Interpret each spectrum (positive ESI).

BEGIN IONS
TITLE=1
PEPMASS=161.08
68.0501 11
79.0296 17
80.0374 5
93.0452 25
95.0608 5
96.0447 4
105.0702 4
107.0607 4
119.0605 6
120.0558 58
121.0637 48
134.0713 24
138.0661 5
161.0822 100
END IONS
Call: Small ions: 107.0607 C6H7N2+, 96.0447 C5H6NO+, 95.0608 C5H7N2+, 93.0452 C5H5N2+, 79.0296 C4H3N2+, 68.0501 C4H6N+. No confident formula. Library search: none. RT 622 s.

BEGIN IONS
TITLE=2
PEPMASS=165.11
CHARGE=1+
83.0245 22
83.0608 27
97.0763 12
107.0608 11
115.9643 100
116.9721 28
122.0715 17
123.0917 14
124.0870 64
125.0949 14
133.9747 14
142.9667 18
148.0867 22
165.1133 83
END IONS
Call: Small ions: 97.0763 C5H9N2+, 83.0608 C4H7N2+. No confident formula. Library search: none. RT 623 s.

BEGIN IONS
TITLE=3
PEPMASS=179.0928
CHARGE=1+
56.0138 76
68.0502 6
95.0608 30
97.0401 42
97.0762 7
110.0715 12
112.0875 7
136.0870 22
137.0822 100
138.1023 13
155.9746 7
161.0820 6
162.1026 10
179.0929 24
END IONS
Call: Small ions: 136.0870 C7H10N3+, 110.0715 C5H8N3+, 97.0762 C5H9N2+, 97.0401 C4H5N2O+, 95.0608 C5H7N2+, 68.0502 C4H6N+, 56.0138 C2H2NO+. No confident formula. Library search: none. RT 622 s.

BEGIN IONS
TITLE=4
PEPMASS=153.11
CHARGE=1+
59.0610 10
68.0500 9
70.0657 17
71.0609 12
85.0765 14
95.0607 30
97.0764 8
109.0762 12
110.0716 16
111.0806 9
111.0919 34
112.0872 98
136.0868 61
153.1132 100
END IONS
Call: Small ions: 85.0765 C4H9N2+, 71.0609 C3H7N2+, 70.0657 C4H8N+, 59.0610 C2H7N2+. Commonly read as 70.0657 (proline immonium), though other structures fit. No confident formula. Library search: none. RT 618 s.

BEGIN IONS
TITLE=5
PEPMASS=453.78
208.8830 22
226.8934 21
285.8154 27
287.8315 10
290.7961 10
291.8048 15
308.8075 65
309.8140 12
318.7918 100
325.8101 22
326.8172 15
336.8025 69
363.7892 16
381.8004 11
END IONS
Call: Likely inorganic or metal-containing ion. Estimated probability 0.80. RT 623 s.

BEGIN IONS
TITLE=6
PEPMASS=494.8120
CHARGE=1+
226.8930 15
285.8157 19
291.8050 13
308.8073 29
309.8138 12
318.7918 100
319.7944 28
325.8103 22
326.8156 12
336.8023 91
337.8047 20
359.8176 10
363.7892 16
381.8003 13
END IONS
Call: Likely inorganic or metal-containing ion. Estimated probability 0.80. RT 616 s.

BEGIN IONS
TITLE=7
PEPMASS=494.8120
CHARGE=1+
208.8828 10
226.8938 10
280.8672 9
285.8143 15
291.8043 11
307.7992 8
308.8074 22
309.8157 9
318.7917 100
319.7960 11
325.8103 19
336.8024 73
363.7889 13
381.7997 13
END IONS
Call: Likely inorganic or metal-containing ion. Estimated probability 0.80. RT 617 s.

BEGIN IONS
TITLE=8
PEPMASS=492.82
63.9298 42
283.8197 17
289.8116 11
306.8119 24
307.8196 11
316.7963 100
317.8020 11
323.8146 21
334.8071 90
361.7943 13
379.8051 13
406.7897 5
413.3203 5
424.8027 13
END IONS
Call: Likely inorganic or metal-containing ion. Estimated probability 0.80. RT 621 s.

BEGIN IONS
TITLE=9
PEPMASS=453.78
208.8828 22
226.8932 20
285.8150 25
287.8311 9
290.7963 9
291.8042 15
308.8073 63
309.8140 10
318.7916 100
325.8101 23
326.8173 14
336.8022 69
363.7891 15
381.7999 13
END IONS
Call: Likely inorganic or metal-containing ion. Estimated probability 0.80. RT 616 s.

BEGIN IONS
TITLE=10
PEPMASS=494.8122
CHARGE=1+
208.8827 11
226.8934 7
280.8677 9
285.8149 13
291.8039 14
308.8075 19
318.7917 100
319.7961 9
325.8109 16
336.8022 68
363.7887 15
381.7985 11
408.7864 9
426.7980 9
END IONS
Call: Likely inorganic or metal-containing ion. Estimated probability 0.80. RT 620 s.

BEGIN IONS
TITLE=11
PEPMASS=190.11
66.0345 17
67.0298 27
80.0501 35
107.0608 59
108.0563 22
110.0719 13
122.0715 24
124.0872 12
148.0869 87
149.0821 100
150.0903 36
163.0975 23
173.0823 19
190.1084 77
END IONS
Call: Small ions: 148.0869 C8H10N3+, 122.0715 C6H8N3+, 107.0608 C6H7N2+, 67.0298 C3H3N2+. No confident formula. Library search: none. RT 623 s.

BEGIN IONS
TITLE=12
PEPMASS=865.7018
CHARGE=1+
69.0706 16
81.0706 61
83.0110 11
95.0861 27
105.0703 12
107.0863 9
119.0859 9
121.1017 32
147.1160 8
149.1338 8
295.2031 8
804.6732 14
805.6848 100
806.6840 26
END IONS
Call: Small ions: 119.0859 C9H11+, 107.0863 C8H11+, 105.0703 C8H9+, 95.0861 C7H11+, 81.0706 C6H9+, 69.0706 C5H9+. No confident formula. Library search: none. RT 620 s.

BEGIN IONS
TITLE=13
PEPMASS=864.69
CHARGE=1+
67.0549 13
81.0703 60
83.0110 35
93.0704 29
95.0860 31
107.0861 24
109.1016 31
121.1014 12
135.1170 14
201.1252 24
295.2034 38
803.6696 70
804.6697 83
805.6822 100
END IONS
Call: Small ions: 109.1016 C8H13+, 107.0861 C8H11+, 95.0860 C7H11+, 93.0704 C7H9+, 81.0703 C6H9+, 67.0549 C5H7+. No confident formula. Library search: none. RT 617 s.

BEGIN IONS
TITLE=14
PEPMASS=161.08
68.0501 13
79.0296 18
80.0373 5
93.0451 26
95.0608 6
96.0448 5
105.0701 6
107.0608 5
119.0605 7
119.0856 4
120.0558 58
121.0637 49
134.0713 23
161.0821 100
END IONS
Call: Small ions: 107.0608 C6H7N2+, 96.0448 C5H6NO+, 95.0608 C5H7N2+, 93.0451 C5H5N2+, 79.0296 C4H3N2+, 68.0501 C4H6N+. No confident formula. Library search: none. RT 619 s.

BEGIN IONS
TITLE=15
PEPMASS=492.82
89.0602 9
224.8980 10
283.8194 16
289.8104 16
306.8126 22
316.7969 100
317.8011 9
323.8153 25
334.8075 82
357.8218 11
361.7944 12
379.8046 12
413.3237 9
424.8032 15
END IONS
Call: Likely inorganic or metal-containing ion. Estimated probability 0.80. RT 614 s.

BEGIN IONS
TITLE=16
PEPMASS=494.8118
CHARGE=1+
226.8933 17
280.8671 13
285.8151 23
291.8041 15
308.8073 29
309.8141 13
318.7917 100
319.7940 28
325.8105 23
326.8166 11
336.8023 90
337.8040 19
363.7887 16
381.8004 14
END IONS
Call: Likely inorganic or metal-containing ion. Estimated probability 0.80. RT 620 s.

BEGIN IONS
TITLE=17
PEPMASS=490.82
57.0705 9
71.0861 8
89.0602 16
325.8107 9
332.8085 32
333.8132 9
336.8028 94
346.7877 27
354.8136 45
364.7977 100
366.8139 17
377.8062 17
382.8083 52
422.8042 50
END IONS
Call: Likely inorganic or metal-containing ion. Estimated probability 0.80. RT 620 s.

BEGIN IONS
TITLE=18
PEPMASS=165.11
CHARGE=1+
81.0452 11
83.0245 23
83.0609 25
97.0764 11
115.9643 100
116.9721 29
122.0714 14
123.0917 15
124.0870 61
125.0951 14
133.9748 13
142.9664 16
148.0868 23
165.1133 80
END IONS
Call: Small ions: 97.0764 C5H9N2+, 83.0609 C4H7N2+. No confident formula. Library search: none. RT 619 s.

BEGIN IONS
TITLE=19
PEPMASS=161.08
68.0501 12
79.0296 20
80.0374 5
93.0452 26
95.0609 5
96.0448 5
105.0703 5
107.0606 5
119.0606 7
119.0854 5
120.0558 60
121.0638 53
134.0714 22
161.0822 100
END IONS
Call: Small ions: 107.0606 C6H7N2+, 96.0448 C5H6NO+, 95.0609 C5H7N2+, 93.0452 C5H5N2+, 79.0296 C4H3N2+, 68.0501 C4H6N+. No confident formula. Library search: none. RT 615 s.

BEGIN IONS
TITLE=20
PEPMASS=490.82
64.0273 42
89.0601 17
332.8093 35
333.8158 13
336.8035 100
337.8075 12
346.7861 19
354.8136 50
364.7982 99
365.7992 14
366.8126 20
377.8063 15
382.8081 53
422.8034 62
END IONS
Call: Likely inorganic or metal-containing ion. Estimated probability 0.80. RT 614 s.

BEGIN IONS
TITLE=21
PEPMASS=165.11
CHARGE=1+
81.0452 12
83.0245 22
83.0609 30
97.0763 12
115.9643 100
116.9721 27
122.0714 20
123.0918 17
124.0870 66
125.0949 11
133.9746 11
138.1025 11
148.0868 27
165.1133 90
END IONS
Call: Small ions: 97.0763 C5H9N2+, 83.0609 C4H7N2+. No confident formula. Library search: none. RT 615 s.

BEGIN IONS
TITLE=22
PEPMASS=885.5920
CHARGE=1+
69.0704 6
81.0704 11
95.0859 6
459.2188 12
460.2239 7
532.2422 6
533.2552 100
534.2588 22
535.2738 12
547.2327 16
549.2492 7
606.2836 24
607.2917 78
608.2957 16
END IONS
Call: Small ions: 95.0859 C7H11+, 81.0704 C6H9+, 69.0704 C5H9+. No confident formula. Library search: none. RT 622 s.

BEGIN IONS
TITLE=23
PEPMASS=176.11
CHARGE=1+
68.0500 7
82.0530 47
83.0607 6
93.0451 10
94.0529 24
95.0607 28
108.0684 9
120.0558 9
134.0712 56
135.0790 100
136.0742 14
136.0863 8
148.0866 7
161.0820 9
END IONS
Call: No confident formula. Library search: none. RT 618 s.

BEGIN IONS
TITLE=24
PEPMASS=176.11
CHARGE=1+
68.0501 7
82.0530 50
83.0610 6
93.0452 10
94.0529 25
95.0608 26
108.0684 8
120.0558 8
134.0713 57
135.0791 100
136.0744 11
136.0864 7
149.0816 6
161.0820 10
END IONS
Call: No confident formula. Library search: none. RT 615 s.

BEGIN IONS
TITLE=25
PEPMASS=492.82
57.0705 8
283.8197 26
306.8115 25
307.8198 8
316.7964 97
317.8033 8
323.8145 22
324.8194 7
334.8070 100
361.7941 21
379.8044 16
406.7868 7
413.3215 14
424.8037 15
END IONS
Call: Likely inorganic or metal-containing ion. Estimated probability 0.80. RT 617 s.

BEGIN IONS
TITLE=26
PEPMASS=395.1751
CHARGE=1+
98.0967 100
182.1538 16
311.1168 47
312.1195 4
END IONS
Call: Small ions: 98.0967 C6H12N+. No confident formula. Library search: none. RT 615 s.

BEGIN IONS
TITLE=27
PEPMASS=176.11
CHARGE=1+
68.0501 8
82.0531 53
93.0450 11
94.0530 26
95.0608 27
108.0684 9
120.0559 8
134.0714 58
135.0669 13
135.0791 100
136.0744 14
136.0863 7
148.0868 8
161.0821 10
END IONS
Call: No confident formula. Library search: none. RT 622 s.

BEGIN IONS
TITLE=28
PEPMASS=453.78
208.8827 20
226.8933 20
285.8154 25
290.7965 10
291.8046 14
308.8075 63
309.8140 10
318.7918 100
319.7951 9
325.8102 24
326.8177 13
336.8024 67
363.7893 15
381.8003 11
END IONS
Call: Likely inorganic or metal-containing ion. Estimated probability 0.80. RT 619 s.

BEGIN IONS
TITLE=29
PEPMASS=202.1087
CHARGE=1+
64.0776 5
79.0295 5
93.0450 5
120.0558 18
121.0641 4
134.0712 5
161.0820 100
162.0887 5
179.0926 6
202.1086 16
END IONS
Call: Small ions: 120.0558 C6H6N3+, 93.0450 C5H5N2+, 79.0295 C4H3N2+. No confident formula. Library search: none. RT 616 s.

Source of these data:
Species: Euphorbiaceae
Mass spectrometer: Q-Exactive Plus
Study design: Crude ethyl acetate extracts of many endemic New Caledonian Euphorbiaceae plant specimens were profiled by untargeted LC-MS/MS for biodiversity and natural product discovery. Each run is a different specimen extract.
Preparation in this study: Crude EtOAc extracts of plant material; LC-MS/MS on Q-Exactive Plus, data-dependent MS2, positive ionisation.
Extract: ethyl acetate
Setting: New Caledonia
Material: plant crude extract
Method: Q-Exactive Plus, ddMS2, positive mode
Project: New Caledonian Euphorbiaceae part2
